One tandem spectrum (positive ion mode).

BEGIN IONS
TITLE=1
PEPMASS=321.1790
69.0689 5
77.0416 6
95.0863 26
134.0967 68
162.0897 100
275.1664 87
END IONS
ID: Candidate ion formulas, none certain: C17H25N2O4+ (score 0.55, explains 94%). If right, neutral C17H24N2O4, [M+H]+. Assuming C17H25N2O4+: peaks explained: 134.0967 C9H12N+, 95.0863 C7H11+, 69.0689 C5H9+. Eluted at 1368 s.

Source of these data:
Source given for the study: vinegar
Mass spectrometer: Agilent 5977B,  TripleTOF5600
Material: commercial vinegar
Study: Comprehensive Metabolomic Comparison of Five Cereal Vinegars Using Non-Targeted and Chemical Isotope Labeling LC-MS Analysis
Tags: GC-MS, LC-MS
Repository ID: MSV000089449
